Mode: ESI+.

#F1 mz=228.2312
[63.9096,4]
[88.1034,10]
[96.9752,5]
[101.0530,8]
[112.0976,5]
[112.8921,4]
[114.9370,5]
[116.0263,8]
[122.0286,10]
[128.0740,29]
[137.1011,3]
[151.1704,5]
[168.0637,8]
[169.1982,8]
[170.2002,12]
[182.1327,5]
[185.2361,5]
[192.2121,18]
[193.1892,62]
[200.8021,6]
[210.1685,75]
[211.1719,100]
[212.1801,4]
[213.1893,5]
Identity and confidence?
Best ion formula, uncertain: C14H30NO+. A better scan would help confirm this. Much of the strong signal is not assigned to this ion. Eluted at 17.3 min.

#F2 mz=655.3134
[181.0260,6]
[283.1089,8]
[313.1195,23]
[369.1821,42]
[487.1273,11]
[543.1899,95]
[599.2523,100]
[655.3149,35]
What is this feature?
Ranked ion formulas (unconfirmed): C40H44N2NaO5+ 0.16. Precursor loses C4H8 to 599.2523. Eluted at 17.3 min.

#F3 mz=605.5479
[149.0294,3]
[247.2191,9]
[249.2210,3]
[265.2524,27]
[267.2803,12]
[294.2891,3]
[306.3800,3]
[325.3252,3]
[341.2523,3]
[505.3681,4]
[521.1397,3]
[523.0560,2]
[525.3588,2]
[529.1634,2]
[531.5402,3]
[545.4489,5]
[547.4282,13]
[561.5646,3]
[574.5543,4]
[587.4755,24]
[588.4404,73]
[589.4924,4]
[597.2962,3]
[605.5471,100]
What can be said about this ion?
Composition C39H73O4+; not identified further. A better scan would help confirm this. Eluted at 17.6 min.

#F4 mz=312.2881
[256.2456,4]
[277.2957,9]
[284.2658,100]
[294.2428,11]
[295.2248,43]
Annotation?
Composition C19H38NO2+; not identified further. Much of the strong signal is not assigned to this ion. Eluted at 17.6 min.

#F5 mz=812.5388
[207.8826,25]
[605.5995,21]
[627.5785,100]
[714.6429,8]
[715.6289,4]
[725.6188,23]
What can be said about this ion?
Best ion formula, uncertain: C44H79NO10P+. A better scan would help confirm this. Eluted at 17.6 min.

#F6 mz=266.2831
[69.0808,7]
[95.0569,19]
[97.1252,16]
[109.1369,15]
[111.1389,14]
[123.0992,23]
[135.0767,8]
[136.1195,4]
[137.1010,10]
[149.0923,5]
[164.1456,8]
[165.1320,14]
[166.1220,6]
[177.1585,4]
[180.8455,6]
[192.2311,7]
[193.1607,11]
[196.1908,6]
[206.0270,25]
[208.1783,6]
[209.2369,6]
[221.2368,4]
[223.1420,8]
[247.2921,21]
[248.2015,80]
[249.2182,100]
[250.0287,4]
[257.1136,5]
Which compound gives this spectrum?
Best ion formula, uncertain: C18H36N+. A better scan would help confirm this. Much of the strong signal is not assigned to this ion. Eluted at 17.8 min.

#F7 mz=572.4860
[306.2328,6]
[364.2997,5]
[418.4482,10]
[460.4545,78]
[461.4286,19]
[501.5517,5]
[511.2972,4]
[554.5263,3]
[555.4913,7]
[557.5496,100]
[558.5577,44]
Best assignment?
Best ion formula, uncertain: C33H66NO6+. A better scan would help confirm this. Eluted at 17.8 min.

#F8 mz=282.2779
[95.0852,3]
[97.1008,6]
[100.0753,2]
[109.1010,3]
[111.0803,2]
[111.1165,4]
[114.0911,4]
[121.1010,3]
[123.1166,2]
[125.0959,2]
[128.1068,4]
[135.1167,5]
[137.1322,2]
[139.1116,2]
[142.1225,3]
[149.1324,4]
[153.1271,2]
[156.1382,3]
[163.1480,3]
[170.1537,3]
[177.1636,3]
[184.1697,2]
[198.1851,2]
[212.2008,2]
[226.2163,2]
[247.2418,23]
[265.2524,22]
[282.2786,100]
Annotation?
Tentatively the lipid FA 18:1 amide (C18H35NO, [M+H]+). Eluted at 17.8 min.
Peak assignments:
- 95.0852 C7H11+
- 97.1008 C7H13+
- 100.0753 C5H10NO+
- 109.1010 C8H13+
- 111.0803 C7H11O+
- 111.1165 C8H15+
- 114.0911 C6H12NO+
- 121.1010 C9H13+
- 123.1166 C9H15+
- 125.0959 C8H13O+
- 128.1068 C7H14NO+
- 135.1167 C10H15+
- 137.1322 C10H17+
- 139.1116 C9H15O+
- 142.1225 C8H16NO+
- 149.1324 C11H17+
- 153.1271 C10H17O+
- 156.1382 C9H18NO+
- 170.1537 C10H20NO+
- 184.1697 C11H22NO+
- 198.1851 C12H24NO+
- 212.2008 C13H26NO+
- 226.2163 C14H28NO+
- 247.2418 C18H31+
- 265.2524 C18H33O+
- 282.2786 C18H36NO+ precursor

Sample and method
Sample origin: Homo sapiens
Acquired on: LTQ Orbitrap Velos
Time: 12 hours
Method: lipidomics, positive mode
Treatment: mock infection
Material: Calu-3 2B4 cells
Title: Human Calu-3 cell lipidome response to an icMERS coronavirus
